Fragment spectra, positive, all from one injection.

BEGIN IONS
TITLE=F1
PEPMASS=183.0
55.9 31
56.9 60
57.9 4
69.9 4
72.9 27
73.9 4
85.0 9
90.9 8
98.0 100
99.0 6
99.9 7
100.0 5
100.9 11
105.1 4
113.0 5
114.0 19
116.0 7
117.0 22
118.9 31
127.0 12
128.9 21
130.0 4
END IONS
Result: Reads as inorganic or metal-containing ion. RT = 805 s

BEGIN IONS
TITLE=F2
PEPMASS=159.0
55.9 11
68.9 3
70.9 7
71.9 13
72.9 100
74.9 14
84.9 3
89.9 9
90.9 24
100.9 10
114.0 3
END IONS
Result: Reads as inorganic or metal-containing ion. RT = 818 s

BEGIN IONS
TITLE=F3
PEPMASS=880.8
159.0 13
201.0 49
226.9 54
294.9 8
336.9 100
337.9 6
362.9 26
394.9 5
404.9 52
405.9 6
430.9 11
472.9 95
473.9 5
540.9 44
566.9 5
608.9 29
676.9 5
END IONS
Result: Reads as salt cluster ion (C10H15O26PNa13+). RT = 793 s

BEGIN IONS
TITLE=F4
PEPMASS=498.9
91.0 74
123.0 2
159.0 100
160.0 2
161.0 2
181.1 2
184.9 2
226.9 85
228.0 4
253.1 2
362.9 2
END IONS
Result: Reads as salt cluster ion (C7H3O10F6Na6+). RT = 792 s

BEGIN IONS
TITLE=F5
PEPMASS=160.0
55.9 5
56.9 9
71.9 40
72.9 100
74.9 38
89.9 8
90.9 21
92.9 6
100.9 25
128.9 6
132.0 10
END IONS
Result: Reads as inorganic or metal-containing ion. RT = 811 s

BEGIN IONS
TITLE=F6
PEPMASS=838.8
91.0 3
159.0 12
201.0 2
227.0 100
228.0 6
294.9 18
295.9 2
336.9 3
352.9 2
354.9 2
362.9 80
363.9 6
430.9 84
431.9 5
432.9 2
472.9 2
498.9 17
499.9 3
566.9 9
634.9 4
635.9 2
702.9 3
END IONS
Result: Reads as salt cluster ion (C12H8O20F6Na11+). RT = 790 s

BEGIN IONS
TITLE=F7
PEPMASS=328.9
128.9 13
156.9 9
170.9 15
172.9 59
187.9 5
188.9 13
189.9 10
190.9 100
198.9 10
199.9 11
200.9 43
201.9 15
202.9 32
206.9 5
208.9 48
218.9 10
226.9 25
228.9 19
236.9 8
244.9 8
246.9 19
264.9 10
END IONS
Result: Reads as inorganic or metal-containing ion. RT = 810 s

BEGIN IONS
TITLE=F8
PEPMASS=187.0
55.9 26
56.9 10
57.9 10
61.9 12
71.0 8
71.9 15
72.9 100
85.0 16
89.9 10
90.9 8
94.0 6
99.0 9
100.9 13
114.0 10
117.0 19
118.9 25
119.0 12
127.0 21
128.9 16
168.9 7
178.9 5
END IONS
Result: Reads as inorganic or metal-containing ion. This scan alone may not settle the call. RT = 815 s

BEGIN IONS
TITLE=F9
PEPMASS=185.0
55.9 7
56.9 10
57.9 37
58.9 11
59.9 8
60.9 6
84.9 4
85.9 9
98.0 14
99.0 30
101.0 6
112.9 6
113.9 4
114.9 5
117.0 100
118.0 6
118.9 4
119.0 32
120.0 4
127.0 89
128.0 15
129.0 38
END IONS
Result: Reads as inorganic or metal-containing ion. RT = 798 s

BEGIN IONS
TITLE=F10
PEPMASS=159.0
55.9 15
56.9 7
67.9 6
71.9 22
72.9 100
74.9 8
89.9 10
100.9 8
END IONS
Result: Reads as inorganic or metal-containing ion. RT = 839 s

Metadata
Mass spectrometer: maXis
Run type: blank
Title: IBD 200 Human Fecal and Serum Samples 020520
Tags: human, fecal, IBD
Repository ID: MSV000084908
